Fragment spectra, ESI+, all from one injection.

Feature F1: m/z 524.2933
Short (≤ 5 %) | 184.072 [C5H15NO4P+]	265.250 [C18H33O+]
Medium (5–25 %) | 88.039 [C3H6NO2+]	98.983 [H4O4P+]	155.009 [C3H8O5P+]	173.020 [C3H10O6P+]	340.291	352.280 [C21H38NO3+]	353.287
Tall (> 25 %) | 339.286 [C21H39O3+]
Result: Probably LPS 18:1, C24H46NO9P, as [M+H]+. A better scan would help confirm this. tR 392 s.

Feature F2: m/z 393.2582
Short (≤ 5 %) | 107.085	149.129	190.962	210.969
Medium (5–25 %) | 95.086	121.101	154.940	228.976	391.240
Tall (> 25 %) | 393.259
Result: Best ion formula, uncertain: C21H38NaO5+. A better scan would help confirm this. tR 397 s.

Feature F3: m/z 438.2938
Medium (5–25 %) | 149.095 [C10H13O+]	155.011	267.289	285.292	335.190	337.265	364.258 [C18H39NO4P+]
Tall (> 25 %) | 266.281 [C18H36N+]	284.293 [C18H38NO+]
Result: A weak lead: LPE O-16:1, C21H44NO6P, [M+H]+. A better scan would help confirm this. tR 400 s.

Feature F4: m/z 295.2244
Tall (> 25 %) | 93.069 [C7H9+]	95.086 [C7H11+]	105.069 [C8H9+]	109.101 [C8H13+]	119.084 [C9H11+]	133.101 [C10H13+]	151.110 [C10H15O+]	163.111 [C11H15O+]	179.142 [C12H19O+]	277.212
Result: C18H31O3+; most likely C18H30O3 as [M+H]+. No structure assigned. tR 407 s.

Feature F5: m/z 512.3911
Short (≤ 5 %) | 272.257	314.294	338.303 [C21H40NO2+]
Medium (5–25 %) | 102.091 [C5H12NO+]	123.116 [C9H15+]	256.233	313.290	512.390 [C29H54NO6+ (precursor)]
Tall (> 25 %) | 255.230 [C16H31O2+]	312.287 [C19H38NO2+]
Result: Best ion formula, uncertain: C29H54NO6+. A better scan would help confirm this. tR 415 s.
Structure candidates for C29H53NO6 [M+H]+, most likely first: CCCCCCCCCCCCCC(=O)OCCN1C(C)(C)CC(OC(=O)CCC(=O)O)CC1(C)C (in silico) 0.11; something else 0.89

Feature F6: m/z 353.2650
Tall (> 25 %) | 81.070 [C6H9+]	93.069 [C7H9+]	95.085 [C7H11+]	107.085 [C8H11+]	109.100 [C8H13+]	121.100 [C9H13+]	135.115 [C10H15+]	149.131 [C11H17+]	261.218 [C18H29O+]	353.264 [C21H37O4+ (precursor)]
Result: A weak lead: MG 18:3, C21H36O4, [M+H]+. tR 429 s.

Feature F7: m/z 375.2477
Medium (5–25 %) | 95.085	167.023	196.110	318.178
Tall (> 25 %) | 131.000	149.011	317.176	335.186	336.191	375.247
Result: Composition C21H36NaO4+; not identified further. Another ion of the same compound would help confirm this. Much of the strong signal is not assigned to this ion. tR 430 s.

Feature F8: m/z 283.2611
Tall (> 25 %) | 81.070 [C6H9+]	83.085 [C6H11+]	93.069 [C7H9+]	95.085 [C7H11+]	97.100 [C7H13+]	107.085 [C8H11+]	109.101 [C8H13+]	121.100 [C9H13+]	135.116 [C10H15+]	149.131 [C11H17+]
Result: C18H35O2+; most likely C18H34O2 as [M+H]+. No structure assigned. A better scan would help confirm this. tR 431 s.

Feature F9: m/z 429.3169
Short (≤ 5 %) | 138.100	163.072	179.106 [C11H15O2+]	373.223
Medium (5–25 %) | 137.094 [C9H13O+]	166.094	355.209	371.181
Tall (> 25 %) | 165.089 [C10H13O2+]	429.316 [C24H45O6+ (precursor)]
Result: Best ion formula, uncertain: C24H45O6+. A better scan would help confirm this. tR 443 s.

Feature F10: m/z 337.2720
Medium (5–25 %) | 93.070 [C7H9+]	105.069 [C8H9+]	107.085 [C8H11+]	119.085 [C9H11+]	147.116 [C11H15+]
Tall (> 25 %) | 81.070 [C6H9+]	95.085 [C7H11+]	109.101 [C8H13+]	133.100 [C10H13+]	337.272 [C21H37O3+ (precursor)]
Result: A weak lead: MG 18:2, C21H38O4, [M+H-H2O]+. tR 452 s.

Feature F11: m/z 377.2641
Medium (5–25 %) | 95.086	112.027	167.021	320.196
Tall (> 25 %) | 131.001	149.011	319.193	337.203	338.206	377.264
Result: Composition C21H38NaO4+; not identified further. Another ion of the same compound would help confirm this. Much of the strong signal is not assigned to this ion. tR 453 s.

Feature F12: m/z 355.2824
Tall (> 25 %) | 81.070 [C6H9+]	95.085 [C7H11+]	109.101 [C8H13+]	121.100 [C9H13+]	123.116 [C9H15+]	133.100 [C10H13+]	147.115 [C11H15+]	161.131 [C12H17+]	245.224 [C18H29+]	263.235 [C18H31O+]
Result: C21H39O4+; most likely C21H38O4 as [M+H]+. No structure assigned. tR 453 s.

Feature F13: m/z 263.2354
Tall (> 25 %) | 79.055 [C6H7+]	81.070 [C6H9+]	93.069 [C7H9+]	95.085 [C7H11+]	109.101 [C8H13+]	121.101 [C9H13+]	133.100 [C10H13+]	147.116 [C11H15+]	245.226 [C18H29+]	263.237 [C18H31O+ (precursor)]
Result: Composition C18H31O+; not identified further. Likely class: Fatty Acyls. tR 459 s.

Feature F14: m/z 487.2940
Short (≤ 5 %) | 264.047	377.175	432.236
Medium (5–25 %) | 320.111	431.232 [C25H36O4P+]
Tall (> 25 %) | 263.046	319.108 [C17H20O4P+]	375.171 [C21H28O4P+]	376.173
Result: [M+H]+ of C29H43O4P; best candidate, uncertain: CC(C)(C)c1cc2c(c(C(C)(C)C)c1)OP(=O)(O)Oc1c(cc(C(C)(C)C)cc1C(C)(C)C)C2. Likely class: Organic phosphoric acids and derivatives. tR 462 s.
Structure candidates for C29H43O4P [M+H]+, most likely first: CC(C)(C)c1cc2c(c(C(C)(C)C)c1)OP(=O)(O)Oc1c(cc(C(C)(C)C)cc1C(C)(C)C)C2 0.53; CC(C)(C)c1ccc2c(C(C)(C)C)c1Cc1c(C(C)(C)C)ccc(c1C(C)(C)C)OP(=O)(O)O2 0.04; COP1(=O)Oc2c(cc(C(C)(C)C)cc2C(C)(C)C)-c2cc(C(C)(C)C)cc(C(C)(C)C)c2O1 0.04; CC(C)(C)c1cc2c(c(C(C)(C)C)c1)Cc1c(cc(C(C)(C)C)cc1C(C)(C)C)OP(=O)(O)O2 0.04; something else 0.35

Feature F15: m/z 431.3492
Short (≤ 5 %) | 95.087	123.081	135.116	312.295	338.201	375.323
Medium (5–25 %) | 152.077	337.205
Tall (> 25 %) | 151.074 [C9H11O2+]	311.293 [C20H39O2+]
Result: C28H47O3+; most likely C28H46O3 as [M+H]+. No structure assigned. A better scan would help confirm this. tR 467 s.

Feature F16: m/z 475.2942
Medium (5–25 %) | 252.049	308.109	313.199	313.273	331.214	364.173	419.237 [C24H36O4P+]
Tall (> 25 %) | 251.044 [C12H12O4P+]	307.107 [C16H20O4P+]	363.168 [C20H28O4P+]
Result: [M+H]+ of C28H43O4P; best candidate, uncertain: bis(2,4-ditert-butylphenyl) hydrogen phosphate, CC(C)(C)c1ccc(OP(=O)(O)Oc2ccc(C(C)(C)C)cc2C(C)(C)C)c(C(C)(C)C)c1. Likely class: Organic phosphoric acids and derivatives. tR 476 s.
Structure candidates for C28H43O4P [M+H]+, most likely first: bis(2,4-ditert-butylphenyl) hydrogen phosphate, CC(C)(C)c1ccc(OP(=O)(O)Oc2ccc(C(C)(C)C)cc2C(C)(C)C)c(C(C)(C)C)c1 0.57; something else 0.43

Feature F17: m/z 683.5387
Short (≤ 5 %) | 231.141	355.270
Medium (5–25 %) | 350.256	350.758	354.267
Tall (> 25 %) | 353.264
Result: Best ion formula, uncertain: C38H76NaO8+. A better scan would help confirm this. tR 477 s.

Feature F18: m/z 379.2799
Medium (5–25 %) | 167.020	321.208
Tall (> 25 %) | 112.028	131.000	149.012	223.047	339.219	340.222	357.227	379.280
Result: Composition C21H40NaO4+; not identified further. Another ion of the same compound would help confirm this. Much of the strong signal is not assigned to this ion. tR 480 s.

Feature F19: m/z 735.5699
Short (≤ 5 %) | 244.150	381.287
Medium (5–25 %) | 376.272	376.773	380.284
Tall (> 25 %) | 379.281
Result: Best ion formula, uncertain: C42H80NaO8+. A better scan would help confirm this. tR 488 s.

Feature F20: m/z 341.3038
Short (≤ 5 %) | 83.087
Medium (5–25 %) | 71.086 [C5H11+]	81.070 [C6H9+]	85.102 [C6H13+]	95.087 [C7H11+]	97.100 [C7H13+]	109.099 [C8H13+]	285.279 [C18H37O2+]	303.288 [C18H39O3+]
Tall (> 25 %) | 341.302 [C21H41O3+ (precursor)]
Result: Probably MG 18:0, C21H42O4, as [M+H-H2O]+. tR 518 s.

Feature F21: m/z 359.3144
Medium (5–25 %) | 111.116 [C8H15+]
Tall (> 25 %) | 81.070 [C6H9+]	85.101 [C6H13+]	95.086 [C7H11+]	97.101 [C7H13+]	109.100 [C8H13+]	123.117 [C9H15+]	267.265 [C18H35O+]	285.278 [C18H37O2+]	341.301 [C21H41O3+]
Result: Probably MG 18:0, C21H42O4, as [M+H]+. tR 518 s.

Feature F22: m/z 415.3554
Short (≤ 5 %) | 123.079	165.089	192.112	205.120	413.284
Medium (5–25 %) | 152.078	177.089 [C11H13O2+]	191.104 [C12H15O2+]
Tall (> 25 %) | 151.075 [C9H11O2+]
Result: C28H47O2+; most likely C28H46O2 as [M+H]+. No structure assigned. Likely class: Prenol lipids. tR 521 s.
Structure candidates for C28H46O2 [M+H]+, most likely first: CC(C)=CCCC(C)CCCC(C)CCCC1(C)CCc2cc(O)c(C)c(C)c2O1 0.15; CC(C)=CCCC(C)CCCC(C)CCCC1(C)CCc2c(C)c(O)cc(C)c2O1 0.13; something else 0.72

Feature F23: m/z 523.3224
Short (≤ 5 %) | 265.251	366.269	404.285
Medium (5–25 %) | 159.067	365.265	381.299	403.283	464.304
Tall (> 25 %) | 463.301 [C25H44NaO6+]	523.322 [C27H48NaO8+ (precursor)]
Result: Tentatively 2,3-diacetyloxypropyl 12-acetyloxyoctadecanoate, CCCCCCC(CCCCCCCCCCC(=O)OCC(COC(C)=O)OC(C)=O)OC(C)=O or a related isomer (C27H48O8, [M+Na]+). tR 524 s.
Structure candidates for C27H48O8 [M+Na]+, most likely first: 2,3-diacetyloxypropyl 12-acetyloxyoctadecanoate, CCCCCCC(CCCCCCCCCCC(=O)OCC(COC(C)=O)OC(C)=O)OC(C)=O 0.37; 1,3-diacetyloxypropan-2-yl 12-acetyloxyoctadecanoate, CCCCCCC(CCCCCCCCCCC(=O)OC(COC(C)=O)COC(C)=O)OC(C)=O 0.07; CCCCCCCC(CCCCCCCCCC(=O)OCC(COC(C)=O)OC(C)=O)OC(C)=O 0.06; 2,3-diacetyloxypropyl 3-acetyloxyoctadecanoate, CCCCCCCCCCCCCCCC(CC(=O)OCC(COC(C)=O)OC(C)=O)OC(C)=O 0.03; something else 0.47

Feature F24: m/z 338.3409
Tall (> 25 %) | 83.086 [C6H11+]	95.086 [C7H11+]	97.101 [C7H13+]	107.085 [C8H11+]	114.091 [C6H12NO+]	121.101 [C9H13+]	135.117 [C10H15+]	149.132 [C11H17+]	303.304 [C22H39+]	338.341 [C22H44NO+ (precursor)]
Result: A weak lead: FA 22:1 amide, C22H43NO, [M+H]+. tR 552 s.

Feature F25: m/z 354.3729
Short (≤ 5 %) | 88.077	102.092 [C5H12NO+]	130.125	158.153	172.167	286.299
Medium (5–25 %) | 285.297
Tall (> 25 %) | 284.294 [C18H38NO+]	354.373 [C23H48NO+ (precursor)]
Result: C23H48NO+; most likely C23H47NO as [M+H]+. No structure assigned. tR 575 s.
Structure candidates for C23H47NO [M+H]+, most likely first: amylamine-C18:0, CCCCCCCCCCCCCCCCCC(=O)NCCCCC 0.30; N-(3-methylbutyl)octadecanamide, CCCCCCCCCCCCCCCCCC(=O)NCCC(C)C 0.14; CCCCCNC(=O)CCCCCCCCCCCCCCC(C)C (in silico) 0.05; CCCCCCCCCCCCCCCCCC(=O)NCC(C)CC (in silico) 0.04; something else 0.47

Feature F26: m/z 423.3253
Medium (5–25 %) | 81.071 [C6H9+]	95.085 [C7H11+]	137.132 [C10H17+]	149.134 [C11H17+]	164.082	166.094	191.106 [C12H15O2+]	203.106 [C13H15O2+]	205.122 [C13H17O2+]
Tall (> 25 %) | 165.091 [C10H13O2+]
Result: Best ion formula, uncertain: C29H43O2+. Likely class: Prenol lipids. tR 578 s.
Structure candidates, most likely first: Vatiquinone, CC(C)=CCCC(C)=CCCC(C)=CCCC(C)(O)CCC1=C(C)C(=O)C(C)=C(C)C1=O as [M+H-H2O]+ 0.07; CC(C=CC1C(C)CCCC1(C)C)=CC=CC1(C)CCc2c(C)c(O)c(C)c(C)c2O1 as [M+H]+ 0.06; CC(C)=CCCC(C)=CCCC(C)=CC=CC1(C)CCc2c(C)c(O)c(C)c(C)c2O1 as [M+H]+ (in silico) 0.04; something else 0.83

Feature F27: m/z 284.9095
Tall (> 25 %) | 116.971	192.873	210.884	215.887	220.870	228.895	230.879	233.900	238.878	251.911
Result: Likely inorganic or metal-containing ion. tR 619 s.

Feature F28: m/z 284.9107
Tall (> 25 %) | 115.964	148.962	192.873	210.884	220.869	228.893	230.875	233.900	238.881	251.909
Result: Likely inorganic or metal-containing ion. tR 652 s.

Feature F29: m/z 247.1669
Short (≤ 5 %) | 83.059	149.089	189.114
Medium (5–25 %) | 107.060 [C6H7N2+]	125.088	165.115 [C8H13N4+]
Tall (> 25 %) | 124.087 [C6H10N3+]	148.087 [C8H10N3+]
Result: Best ion formula, uncertain: C12H19N6+. tR 728 s.

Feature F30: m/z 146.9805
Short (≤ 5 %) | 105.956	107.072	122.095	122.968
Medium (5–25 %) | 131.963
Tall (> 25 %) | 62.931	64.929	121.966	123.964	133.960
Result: Likely inorganic or metal-containing ion. tR 729 s.

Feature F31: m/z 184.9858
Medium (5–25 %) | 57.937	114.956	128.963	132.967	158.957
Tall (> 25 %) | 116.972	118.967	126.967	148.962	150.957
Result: Likely inorganic or metal-containing ion. tR 733 s.

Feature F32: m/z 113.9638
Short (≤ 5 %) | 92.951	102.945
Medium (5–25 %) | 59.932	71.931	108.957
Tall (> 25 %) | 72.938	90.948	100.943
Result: Likely inorganic or metal-containing ion. tR 736 s.

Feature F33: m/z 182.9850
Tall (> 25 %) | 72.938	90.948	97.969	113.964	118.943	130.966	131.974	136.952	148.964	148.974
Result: Likely inorganic or metal-containing ion. tR 739 s.

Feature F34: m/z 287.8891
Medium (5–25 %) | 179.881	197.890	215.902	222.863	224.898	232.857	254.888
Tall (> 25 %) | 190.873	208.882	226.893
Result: Likely inorganic or metal-containing ion. tR 741 s.

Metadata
Source: Mus musculus
Acquired on: impact
Study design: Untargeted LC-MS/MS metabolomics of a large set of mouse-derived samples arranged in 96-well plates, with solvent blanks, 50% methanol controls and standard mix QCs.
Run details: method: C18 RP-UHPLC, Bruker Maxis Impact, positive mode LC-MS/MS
Keywords: GNPS, Metabolomics, mus musculus
